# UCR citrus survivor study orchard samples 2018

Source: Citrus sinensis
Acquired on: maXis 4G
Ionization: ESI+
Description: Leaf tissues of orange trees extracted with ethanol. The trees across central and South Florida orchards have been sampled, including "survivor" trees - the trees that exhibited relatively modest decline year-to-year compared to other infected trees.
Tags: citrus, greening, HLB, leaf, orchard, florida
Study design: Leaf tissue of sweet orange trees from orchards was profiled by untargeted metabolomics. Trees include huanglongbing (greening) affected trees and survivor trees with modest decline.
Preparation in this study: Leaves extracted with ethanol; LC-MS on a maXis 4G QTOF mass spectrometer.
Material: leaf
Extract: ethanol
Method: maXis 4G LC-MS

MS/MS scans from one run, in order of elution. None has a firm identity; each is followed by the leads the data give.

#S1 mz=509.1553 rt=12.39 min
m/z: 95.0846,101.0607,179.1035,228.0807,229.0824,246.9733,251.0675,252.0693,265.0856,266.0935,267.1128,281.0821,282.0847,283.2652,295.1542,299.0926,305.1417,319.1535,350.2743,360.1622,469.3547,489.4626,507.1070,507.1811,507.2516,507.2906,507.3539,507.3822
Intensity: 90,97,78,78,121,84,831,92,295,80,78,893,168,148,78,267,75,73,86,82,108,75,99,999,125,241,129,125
Likely metal adduct ion.

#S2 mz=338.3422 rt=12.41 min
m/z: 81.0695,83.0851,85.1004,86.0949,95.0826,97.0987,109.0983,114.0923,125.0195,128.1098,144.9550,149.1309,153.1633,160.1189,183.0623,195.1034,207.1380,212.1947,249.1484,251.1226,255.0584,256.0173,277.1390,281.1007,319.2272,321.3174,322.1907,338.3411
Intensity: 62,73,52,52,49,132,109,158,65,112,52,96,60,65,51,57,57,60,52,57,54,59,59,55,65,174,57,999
Tentative composition C22H44NO+.

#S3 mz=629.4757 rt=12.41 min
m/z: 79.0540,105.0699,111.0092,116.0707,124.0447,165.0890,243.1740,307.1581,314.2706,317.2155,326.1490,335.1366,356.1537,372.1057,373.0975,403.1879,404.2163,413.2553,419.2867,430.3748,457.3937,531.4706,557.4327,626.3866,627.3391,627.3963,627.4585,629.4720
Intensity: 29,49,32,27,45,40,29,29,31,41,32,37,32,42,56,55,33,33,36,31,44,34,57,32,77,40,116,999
Tentative composition C37H66NaO6+. A better scan would help confirm this.

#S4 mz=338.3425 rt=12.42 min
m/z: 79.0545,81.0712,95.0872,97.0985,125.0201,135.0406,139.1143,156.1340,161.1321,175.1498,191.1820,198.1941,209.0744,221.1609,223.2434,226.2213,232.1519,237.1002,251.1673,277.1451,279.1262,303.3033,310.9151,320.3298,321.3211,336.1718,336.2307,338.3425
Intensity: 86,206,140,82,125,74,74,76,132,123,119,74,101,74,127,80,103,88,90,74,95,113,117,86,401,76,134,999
Tentative composition C22H44NO+.

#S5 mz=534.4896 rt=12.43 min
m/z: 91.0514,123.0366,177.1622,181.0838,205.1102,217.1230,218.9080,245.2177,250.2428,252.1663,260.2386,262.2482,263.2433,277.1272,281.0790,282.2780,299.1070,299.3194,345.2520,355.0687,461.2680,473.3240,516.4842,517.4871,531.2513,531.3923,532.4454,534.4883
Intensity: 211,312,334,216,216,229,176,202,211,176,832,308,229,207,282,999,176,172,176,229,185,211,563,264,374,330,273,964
Tentative composition C34H64NO3+.

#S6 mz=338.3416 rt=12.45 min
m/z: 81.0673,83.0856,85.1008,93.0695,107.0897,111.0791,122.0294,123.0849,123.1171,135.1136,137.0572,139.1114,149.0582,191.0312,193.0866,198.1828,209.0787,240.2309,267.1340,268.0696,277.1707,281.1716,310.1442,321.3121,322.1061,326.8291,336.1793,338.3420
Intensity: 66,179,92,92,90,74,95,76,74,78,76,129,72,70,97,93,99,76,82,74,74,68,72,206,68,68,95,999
Tentative composition C22H44NO+.

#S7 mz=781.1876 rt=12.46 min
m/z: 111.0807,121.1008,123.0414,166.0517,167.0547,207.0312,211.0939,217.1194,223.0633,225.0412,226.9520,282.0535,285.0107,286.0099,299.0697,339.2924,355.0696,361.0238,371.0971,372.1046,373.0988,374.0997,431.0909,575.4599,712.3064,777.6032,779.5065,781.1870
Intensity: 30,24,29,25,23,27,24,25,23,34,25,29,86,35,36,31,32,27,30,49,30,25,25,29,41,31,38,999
Fragments with one fitting formula: 121.1008 C9H13+, 111.0807 C7H11O+.

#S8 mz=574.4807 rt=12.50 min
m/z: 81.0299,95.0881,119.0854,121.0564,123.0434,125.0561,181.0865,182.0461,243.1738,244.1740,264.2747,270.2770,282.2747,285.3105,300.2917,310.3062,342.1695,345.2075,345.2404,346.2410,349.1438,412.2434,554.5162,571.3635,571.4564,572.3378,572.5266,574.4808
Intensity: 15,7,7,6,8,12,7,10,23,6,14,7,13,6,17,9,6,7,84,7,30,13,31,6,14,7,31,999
Tentative composition C36H64NO4+. A better scan would help confirm this.

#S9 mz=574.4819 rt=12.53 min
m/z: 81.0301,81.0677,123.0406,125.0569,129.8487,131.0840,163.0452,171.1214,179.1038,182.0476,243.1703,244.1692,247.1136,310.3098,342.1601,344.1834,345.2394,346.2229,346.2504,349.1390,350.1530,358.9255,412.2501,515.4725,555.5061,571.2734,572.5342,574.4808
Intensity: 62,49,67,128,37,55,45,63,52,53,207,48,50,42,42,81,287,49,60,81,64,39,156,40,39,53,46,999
Tentative composition C36H64NO4+. A better scan would help confirm this.

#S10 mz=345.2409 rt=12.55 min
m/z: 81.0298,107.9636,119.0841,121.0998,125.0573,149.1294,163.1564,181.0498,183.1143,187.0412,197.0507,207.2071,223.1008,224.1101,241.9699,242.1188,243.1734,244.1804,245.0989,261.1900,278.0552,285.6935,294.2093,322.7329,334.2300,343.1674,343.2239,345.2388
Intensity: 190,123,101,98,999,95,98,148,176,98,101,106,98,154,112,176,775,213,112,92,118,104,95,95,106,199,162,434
label: -,-,-,-,C5H10NaO2+,-,-,-,-,-,-,-,-,-,-,-,-,-,-,-,-,-,-,-,-,-,-,C20H34NaO3+ precursor
Tentative composition C20H34NaO3+.

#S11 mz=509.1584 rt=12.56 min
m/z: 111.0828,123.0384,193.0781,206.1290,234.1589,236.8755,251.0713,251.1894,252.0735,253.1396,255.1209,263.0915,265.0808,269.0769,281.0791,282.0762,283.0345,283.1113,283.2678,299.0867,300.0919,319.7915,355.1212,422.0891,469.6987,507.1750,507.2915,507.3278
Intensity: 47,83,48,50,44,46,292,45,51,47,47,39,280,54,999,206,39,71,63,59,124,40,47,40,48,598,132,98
Likely metal adduct ion.

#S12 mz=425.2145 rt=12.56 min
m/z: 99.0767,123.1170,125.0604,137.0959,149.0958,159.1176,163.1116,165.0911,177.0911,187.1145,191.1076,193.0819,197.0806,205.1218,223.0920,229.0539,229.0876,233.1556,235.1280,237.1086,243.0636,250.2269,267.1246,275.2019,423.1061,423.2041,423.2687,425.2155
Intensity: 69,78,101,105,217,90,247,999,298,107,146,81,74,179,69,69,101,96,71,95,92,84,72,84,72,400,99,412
Fragments with one fitting formula: 159.1176 C12H15+, 125.0604 C7H9O2+, 123.1170 C9H15+.

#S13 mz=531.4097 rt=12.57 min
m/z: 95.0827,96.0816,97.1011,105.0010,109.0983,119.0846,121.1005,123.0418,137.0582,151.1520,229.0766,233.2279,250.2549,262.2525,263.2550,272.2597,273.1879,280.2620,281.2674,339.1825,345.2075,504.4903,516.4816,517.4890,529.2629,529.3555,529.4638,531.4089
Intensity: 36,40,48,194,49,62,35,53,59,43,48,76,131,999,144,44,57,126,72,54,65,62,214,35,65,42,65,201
Ion formula C30H59O5S+; adduct and structure open. A better scan would help confirm this. Some main peaks are unassigned, so the spectrum may be mixed.

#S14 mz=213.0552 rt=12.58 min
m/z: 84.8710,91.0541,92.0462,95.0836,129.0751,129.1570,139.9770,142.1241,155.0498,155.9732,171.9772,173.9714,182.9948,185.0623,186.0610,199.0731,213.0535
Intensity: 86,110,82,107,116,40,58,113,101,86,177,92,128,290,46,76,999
Tentative composition C13H9O3+. A better scan would help confirm this.

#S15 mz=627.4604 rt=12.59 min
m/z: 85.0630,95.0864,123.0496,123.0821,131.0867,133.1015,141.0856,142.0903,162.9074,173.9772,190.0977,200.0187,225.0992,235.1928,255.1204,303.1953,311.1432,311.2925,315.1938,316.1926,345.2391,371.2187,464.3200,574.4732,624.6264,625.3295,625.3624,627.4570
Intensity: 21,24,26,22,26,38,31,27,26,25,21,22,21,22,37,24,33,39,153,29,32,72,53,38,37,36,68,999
Tentative composition C37H64NaO6+. A better scan would help confirm this.
